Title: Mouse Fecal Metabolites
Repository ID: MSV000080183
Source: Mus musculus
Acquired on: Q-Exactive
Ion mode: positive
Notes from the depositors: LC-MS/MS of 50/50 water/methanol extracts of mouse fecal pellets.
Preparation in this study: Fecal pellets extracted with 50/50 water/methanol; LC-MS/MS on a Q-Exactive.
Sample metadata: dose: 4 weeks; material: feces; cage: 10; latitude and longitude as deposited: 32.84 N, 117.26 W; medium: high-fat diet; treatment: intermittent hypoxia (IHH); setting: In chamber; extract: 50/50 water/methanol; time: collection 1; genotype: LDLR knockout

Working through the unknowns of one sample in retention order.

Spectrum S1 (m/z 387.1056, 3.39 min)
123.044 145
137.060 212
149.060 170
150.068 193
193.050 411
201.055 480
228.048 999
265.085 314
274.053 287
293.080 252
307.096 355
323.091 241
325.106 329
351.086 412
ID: Composition C20H19O8+; not identified further.
Peaks:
123.044 = C7H7O2+
137.060 = C8H9O2+
149.060 = C9H9O2+
193.050 = C10H9O4+
201.055 = C12H9O3+
265.085 = C17H13O3+
293.080 = C18H13O4+ loss of C2H6O4
307.096 = C19H15O4+ loss of CH4O4
323.091 = C19H15O5+ loss of CH2O2 + H2O
325.106 = C19H17O5+ loss of CH2O3
351.086 = C20H15O6+ loss of 2 H2O

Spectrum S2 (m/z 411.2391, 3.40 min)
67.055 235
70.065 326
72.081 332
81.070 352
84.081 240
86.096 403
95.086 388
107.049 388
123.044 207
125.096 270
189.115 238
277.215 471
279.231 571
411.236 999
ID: Small ions: 95.086 C7H11+, 86.096 C5H12N+, 84.081 C5H10N+, 81.070 C6H9+, 72.081 C4H10N+, 70.065 C4H8N+, 67.055 C5H7+. Candidate ion formulas, none certain: C23H31N4O3+ (score 0.48, explains 96%).

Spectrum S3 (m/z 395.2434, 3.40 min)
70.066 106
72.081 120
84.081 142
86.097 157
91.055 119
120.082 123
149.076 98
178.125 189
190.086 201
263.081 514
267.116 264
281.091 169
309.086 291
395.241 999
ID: Small ions: 120.082 C8H10N+, 91.055 C7H7+, 86.097 C5H12N+, 84.081 C5H10N+, 72.081 C4H10N+, 70.066 C4H8N+.

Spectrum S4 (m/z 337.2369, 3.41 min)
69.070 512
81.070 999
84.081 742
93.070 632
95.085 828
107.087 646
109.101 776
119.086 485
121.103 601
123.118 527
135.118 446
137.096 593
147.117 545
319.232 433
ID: Small ions: 147.117 C11H15+, 123.118 C9H15+, 121.103 C9H13+, 119.086 C9H11+, 109.101 C8H13+, 107.087 C8H11+, 93.070 C7H9+, 84.081 C5H10N+, 81.070 C6H9+, 69.070 C5H9+.

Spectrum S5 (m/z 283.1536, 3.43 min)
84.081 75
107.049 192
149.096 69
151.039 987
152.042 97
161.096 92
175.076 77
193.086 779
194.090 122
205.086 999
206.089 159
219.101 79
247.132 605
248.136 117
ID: Likely formula C15H22O5 ([M+H]+, ion C15H23O5+).
Peaks:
107.049 = C7H7O+
149.096 = C10H13O+
151.039 = C8H7O3+
161.096 = C11H13O+
193.086 = C11H13O3+ loss of C4H10O2
205.086 = C12H13O3+ loss of C3H10O2
219.101 = C13H15O3+ loss of C2H8O2
247.132 = C15H19O3+ loss of 2 H2O

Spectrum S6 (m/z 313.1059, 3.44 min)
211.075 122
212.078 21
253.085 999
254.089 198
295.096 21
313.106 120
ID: Tentative composition C18H17O5+.
Peaks:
211.075 = C14H11O2+
253.085 = C16H13O3+ loss of C2H4O2
313.106 = precursor
Ranked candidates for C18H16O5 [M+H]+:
Combretastatin D-1, O=C1CCc2ccc(O)c(c2)Oc2ccc(cc2)C2OC2CO1: 0.26
O=C1CCc2ccc(O)c(c2)Oc2cccc(c2)C2OC2CO1: 0.04
none of these: 0.70

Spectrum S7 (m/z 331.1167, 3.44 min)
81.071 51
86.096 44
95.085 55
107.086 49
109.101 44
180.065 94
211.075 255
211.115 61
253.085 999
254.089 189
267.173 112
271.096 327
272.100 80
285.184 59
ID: Likely formula C18H18O6 ([M+H]+, ion C18H19O6+).
Peaks:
81.071 = C6H9+
95.085 = C7H11+
107.086 = C8H11+
109.101 = C8H13+
211.075 = C14H11O2+
253.085 = C16H13O3+ loss of C2H6O3
271.096 = C16H15O4+ loss of C2H4O2
Ranked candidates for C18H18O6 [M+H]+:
O=C(O)CCc1ccc(O)c(-c2cc(CCC(=O)O)ccc2O)c1: 0.30
O=C(O)CCc1ccc(Oc2cc(CCC(=O)O)ccc2O)cc1: 0.22
none of these: 0.48

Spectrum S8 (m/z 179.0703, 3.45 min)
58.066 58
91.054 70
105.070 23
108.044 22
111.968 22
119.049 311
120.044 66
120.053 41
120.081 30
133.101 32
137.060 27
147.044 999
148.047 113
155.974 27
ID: Tentative composition C10H11O3+. May be an in-source fragment.
Peaks:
91.054 = C7H7+ loss of C3H4O3
119.049 = C8H7O+ loss of C2H4O2
147.044 = C9H7O2+ loss of CH4O

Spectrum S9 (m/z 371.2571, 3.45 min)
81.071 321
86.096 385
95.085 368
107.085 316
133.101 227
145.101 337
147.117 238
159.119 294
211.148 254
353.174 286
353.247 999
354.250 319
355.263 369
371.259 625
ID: Precursor loses H2O to 353.247. Small ions: 147.117 C11H15+, 145.101 C11H13+, 133.101 C10H13+, 107.085 C8H11+, 86.096 C5H12N+, 81.071 C6H9+.

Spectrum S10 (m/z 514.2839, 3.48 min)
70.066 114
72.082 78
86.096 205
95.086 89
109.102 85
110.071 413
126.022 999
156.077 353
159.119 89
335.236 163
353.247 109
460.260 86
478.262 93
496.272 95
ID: Likely formula C26H43NO7S ([M+H]+, ion C26H44NO7S+). Likely class: Steroids and steroid derivatives.
Peaks:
70.066 = C4H8N+
72.082 = C4H10N+
86.096 = C5H12N+
95.086 = C7H11+
109.102 = C8H13+
126.022 = C2H8NO3S+
159.119 = C9H19S+
335.236 = C24H31O+
353.247 = C24H33O2+
478.262 = C26H40NO5S+ loss of 2 H2O
496.272 = C26H42NO6S+ loss of H2O
Ranked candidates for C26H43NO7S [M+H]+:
CC(CCC(=O)NCCS(=O)(=O)O)C1CCC2C3C(=O)C(O)C4CC(O)CCC4(C)C3CCC12C (in silico): 0.06
7-oxo-taurodeoxycholate, CC(CCC(=O)NCCS(=O)(=O)O)C1CCC2C3C(=O)CC4CC(O)CCC4(C)C3CC(O)C12C: 0.06
none of these: 0.88

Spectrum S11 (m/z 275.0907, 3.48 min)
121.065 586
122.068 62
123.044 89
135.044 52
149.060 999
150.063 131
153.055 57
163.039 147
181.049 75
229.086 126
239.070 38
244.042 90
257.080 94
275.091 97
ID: [M+H]+ of C15H14O5; a weak lead is 5'-Hydroxy-O-desmethylangolensin, CC(C(=O)c1cc(O)c(O)cc1O)c1ccc(O)cc1 or something close to it.
Peaks:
121.065 = C8H9O+
123.044 = C7H7O2+
135.044 = C8H7O2+
149.060 = C9H9O2+
153.055 = C8H9O3+
163.039 = C9H7O3+
181.049 = C9H9O4+ loss of C6H6O
229.086 = C14H13O3+ loss of CH2O2
257.080 = C15H13O4+ loss of H2O
275.091 = precursor
Ranked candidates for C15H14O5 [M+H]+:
6'-Hydroxy-O-desmethylangolensin, CC(C(=O)c1c(O)cc(O)cc1O)c1ccc(O)cc1: 0.27
3'-Hydroxy-O-desmethylangolensin, CC(C(=O)c1ccc(O)c(O)c1O)c1ccc(O)cc1: 0.17
5'-Hydroxy-O-desmethylangolensin, CC(C(=O)c1cc(O)c(O)cc1O)c1ccc(O)cc1: 0.14
2,5-dihydroxy-4-[1-(4-hydroxyphenyl)ethyl]benzoic acid, CC(c1ccc(O)cc1)c1cc(O)c(C(=O)O)cc1O: 0.04
none of these: 0.38

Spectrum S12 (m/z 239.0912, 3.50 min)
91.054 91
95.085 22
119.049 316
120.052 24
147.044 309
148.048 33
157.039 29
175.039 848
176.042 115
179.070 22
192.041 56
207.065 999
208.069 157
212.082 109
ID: [M+H]+ of C12H14O5, probably Methyl sinapate, COC(=O)C=Cc1cc(OC)c(O)c(OC)c1. Likely class: Cinnamic acids and derivatives.
Peaks:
91.054 = C7H7+ benzyl/tropylium
119.049 = C8H7O+
147.044 = C9H7O2+ coumaroyl acylium
175.039 = C10H7O3+ loss of C2H8O2
207.065 = C11H11O4+ loss of CH4O
Ranked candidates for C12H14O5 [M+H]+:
Methyl sinapate, COC(=O)C=Cc1cc(OC)c(O)c(OC)c1: 0.76
methyl 5-hydroxy-4-methoxy-2-(1-methoxyethenyl)benzoate, C=C(OC)c1cc(OC)c(O)cc1C(=O)OC: 0.07
none of these: 0.17

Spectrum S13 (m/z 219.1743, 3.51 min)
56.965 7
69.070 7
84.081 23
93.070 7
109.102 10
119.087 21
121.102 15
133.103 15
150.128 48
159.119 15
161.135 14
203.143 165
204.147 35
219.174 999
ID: Small ions: 150.128 C10H16N+, 121.102 C9H13+, 109.102 C8H13+.

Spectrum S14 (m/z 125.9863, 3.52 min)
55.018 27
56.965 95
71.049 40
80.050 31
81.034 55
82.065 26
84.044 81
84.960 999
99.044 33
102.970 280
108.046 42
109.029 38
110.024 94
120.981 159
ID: Probably not a sample metabolite as such: calcium adduct ion, CaC3H4NO2+.

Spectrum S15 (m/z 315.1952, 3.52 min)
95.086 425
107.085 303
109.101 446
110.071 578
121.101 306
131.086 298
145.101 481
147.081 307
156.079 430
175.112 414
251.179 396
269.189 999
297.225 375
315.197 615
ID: Precursor loses CH2O2 to 269.189, CH2O2 + H2O to 251.179. Small ions: 145.101 C11H13+, 131.086 C10H11+, 121.101 C9H13+, 109.101 C8H13+, 107.085 C8H11+, 95.086 C7H11+.

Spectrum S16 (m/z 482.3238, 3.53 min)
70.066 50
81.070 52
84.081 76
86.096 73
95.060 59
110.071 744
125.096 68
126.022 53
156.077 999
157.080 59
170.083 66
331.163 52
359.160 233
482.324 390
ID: Small ions: 86.096 C5H12N+, 84.081 C5H10N+, 81.070 C6H9+.

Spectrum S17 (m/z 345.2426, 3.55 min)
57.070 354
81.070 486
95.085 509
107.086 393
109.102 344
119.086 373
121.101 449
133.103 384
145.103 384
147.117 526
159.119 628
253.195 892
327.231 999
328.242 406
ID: Precursor loses H2O to 327.231. Small ions: 147.117 C11H15+, 121.101 C9H13+, 119.086 C9H11+, 109.102 C8H13+, 107.086 C8H11+, 95.085 C7H11+, 81.070 C6H9+, 57.070 C4H9+.

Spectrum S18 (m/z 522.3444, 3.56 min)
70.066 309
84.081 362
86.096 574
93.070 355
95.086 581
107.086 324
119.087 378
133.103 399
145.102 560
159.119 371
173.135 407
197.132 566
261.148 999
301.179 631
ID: Tentative composition C29H48NO7+. Another ion of the same compound would help confirm this.
Peaks:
93.070 = C7H9+
95.086 = C7H11+
107.086 = C8H11+
119.087 = C9H11+
145.102 = C11H13+
197.132 = C15H17+
261.148 = C16H21O3+
301.179 = C19H25O3+

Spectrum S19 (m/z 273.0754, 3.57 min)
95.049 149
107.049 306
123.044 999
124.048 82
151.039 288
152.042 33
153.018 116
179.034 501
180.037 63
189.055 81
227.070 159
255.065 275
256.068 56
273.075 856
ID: Tentatively BIDD:ER0071, O=C1c2c(O)cc(O)cc2OCC1c1ccc(O)cc1 (C15H12O5, [M+H]+). Likely class: Isoflavonoids.
Peaks:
95.049 = C6H7O+
107.049 = C7H7O+
123.044 = C7H7O2+
151.039 = C8H7O3+
153.018 = C7H5O4+
179.034 = C9H7O4+ loss of C6H6O
189.055 = C11H9O3+ loss of C4H4O2
227.070 = C14H11O3+ loss of CH2O2
255.065 = C15H11O4+ loss of H2O
273.075 = precursor
Ranked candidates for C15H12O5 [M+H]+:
BIDD:ER0071, O=C1c2c(O)cc(O)cc2OCC1c1ccc(O)cc1: 0.53
6-Hydroxydihydrodaidzein, O=C1c2cc(O)c(O)cc2OCC1c1ccc(O)cc1: 0.18
8-Hydroxydihydrodaidzein, O=C1c2ccc(O)c(O)c2OCC1c1ccc(O)cc1: 0.05
7,8-dihydroxy-3-(4-hydroxyphenyl)-3,4-dihydrochromen-2-one, O=C1Oc2c(ccc(O)c2O)CC1c1ccc(O)cc1: 0.04
none of these: 0.20

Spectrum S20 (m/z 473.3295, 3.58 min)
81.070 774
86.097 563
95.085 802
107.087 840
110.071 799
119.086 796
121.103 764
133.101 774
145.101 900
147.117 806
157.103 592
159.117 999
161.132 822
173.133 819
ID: Small ions: 173.133 C13H17+, 147.117 C11H15+, 145.101 C11H13+, 133.101 C10H13+, 121.103 C9H13+, 119.086 C9H11+, 107.087 C8H11+, 86.097 C5H12N+, 81.070 C6H9+.

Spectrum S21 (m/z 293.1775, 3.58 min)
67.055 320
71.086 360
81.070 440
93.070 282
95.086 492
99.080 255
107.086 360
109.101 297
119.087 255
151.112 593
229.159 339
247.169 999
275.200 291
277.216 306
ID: Small ions: 109.101 C8H13+, 107.086 C8H11+, 95.086 C7H11+, 93.070 C7H9+, 81.070 C6H9+, 71.086 C5H11+, 67.055 C5H7+.

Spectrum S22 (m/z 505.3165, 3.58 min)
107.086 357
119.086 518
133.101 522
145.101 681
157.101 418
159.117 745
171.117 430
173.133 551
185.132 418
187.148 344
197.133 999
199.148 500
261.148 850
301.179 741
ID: Small ions: 145.101 C11H13+, 133.101 C10H13+, 119.086 C9H11+, 107.086 C8H11+.

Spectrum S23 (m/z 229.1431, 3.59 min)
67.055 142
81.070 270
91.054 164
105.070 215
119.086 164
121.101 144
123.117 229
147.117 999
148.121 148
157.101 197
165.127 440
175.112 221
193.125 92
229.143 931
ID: Likely the lipid FA 12:2;O2 (C12H20O4, [M+H]+).
Peaks:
67.055 = C5H7+
81.070 = C6H9+
91.054 = C7H7+
105.070 = C8H9+
119.086 = C9H11+
121.101 = C9H13+
123.117 = C9H15+
147.117 = C11H15+ loss of CH6O4
157.101 = C12H13+ loss of H8O4
165.127 = C11H17O+ loss of CH2O2 + H2O
175.112 = C12H15O+ loss of 3 H2O
229.143 = precursor

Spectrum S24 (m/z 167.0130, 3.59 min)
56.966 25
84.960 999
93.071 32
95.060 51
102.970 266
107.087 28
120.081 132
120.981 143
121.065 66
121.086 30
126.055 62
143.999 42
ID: Probably not a sample metabolite as such: calcium adduct ion, CaC5H7N2O2+. This scan alone may not settle the call.

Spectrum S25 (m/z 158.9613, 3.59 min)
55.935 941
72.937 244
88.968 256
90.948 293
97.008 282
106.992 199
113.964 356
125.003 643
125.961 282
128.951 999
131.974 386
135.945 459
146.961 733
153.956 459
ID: Reads as inorganic or metal-containing ion.

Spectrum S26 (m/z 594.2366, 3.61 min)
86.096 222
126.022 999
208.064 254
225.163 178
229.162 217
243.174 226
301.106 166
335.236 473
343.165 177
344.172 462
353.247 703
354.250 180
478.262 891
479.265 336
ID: Likely formula C26H43NO10S2 ([M+H]+, ion C26H44NO10S2+). Likely class: Steroids and steroid derivatives.
Peaks:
86.096 = C5H12N+
126.022 = C2H8NO3S+
208.064 = C7H14NO4S+
225.163 = C17H21+
229.162 = C13H25OS+
243.174 = C17H23O+
335.236 = C24H31O+
353.247 = C24H33O2+

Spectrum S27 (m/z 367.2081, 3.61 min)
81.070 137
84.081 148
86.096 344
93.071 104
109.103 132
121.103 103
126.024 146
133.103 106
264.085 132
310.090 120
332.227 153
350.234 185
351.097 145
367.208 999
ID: Small ions: 121.103 C9H13+, 109.103 C8H13+, 93.071 C7H9+, 86.096 C5H12N+, 84.081 C5H10N+, 81.070 C6H9+.

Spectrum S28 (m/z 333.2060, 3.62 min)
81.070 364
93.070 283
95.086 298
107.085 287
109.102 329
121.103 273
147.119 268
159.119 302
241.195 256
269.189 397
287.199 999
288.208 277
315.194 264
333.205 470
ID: Precursor loses H2O to 315.194, CH2O2 to 287.199, CH2O2 + H2O to 269.189. Small ions: 121.103 C9H13+, 109.102 C8H13+, 107.085 C8H11+, 95.086 C7H11+, 93.070 C7H9+, 81.070 C6H9+.

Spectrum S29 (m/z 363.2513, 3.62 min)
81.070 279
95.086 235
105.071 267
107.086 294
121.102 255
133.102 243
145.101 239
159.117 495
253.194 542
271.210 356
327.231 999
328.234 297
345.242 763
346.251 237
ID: Precursor loses H2O to 345.242, 2 H2O to 327.231. Small ions: 145.101 C11H13+, 133.102 C10H13+, 121.102 C9H13+, 107.086 C8H11+, 95.086 C7H11+, 81.070 C6H9+.
